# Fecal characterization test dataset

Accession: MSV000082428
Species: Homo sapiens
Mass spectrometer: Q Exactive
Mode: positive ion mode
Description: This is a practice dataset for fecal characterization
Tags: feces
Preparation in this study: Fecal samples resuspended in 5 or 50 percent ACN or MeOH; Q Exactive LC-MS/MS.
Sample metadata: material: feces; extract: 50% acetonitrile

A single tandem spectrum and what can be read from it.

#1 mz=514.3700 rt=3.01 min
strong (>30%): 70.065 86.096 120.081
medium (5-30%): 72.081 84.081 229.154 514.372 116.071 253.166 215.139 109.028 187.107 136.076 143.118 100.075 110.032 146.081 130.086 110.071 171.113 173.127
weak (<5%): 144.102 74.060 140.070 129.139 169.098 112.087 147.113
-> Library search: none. No confident formula. Fragments with one fitting formula: 171.113 C8H15N2O2+, 146.081 C6H12NO3+, 143.118 C7H15N2O+, 136.076 C8H10NO+, 130.086 C6H12NO2+, 120.081 C8H10N+, 116.071 C5H10NO2+, 110.071 C5H8N3+, 109.028 C6H5O2+, 100.075 C5H10NO+, 86.096 C5H12N+, 84.081 C5H10N+, 72.081 C4H10N+, 70.065 C4H8N+.
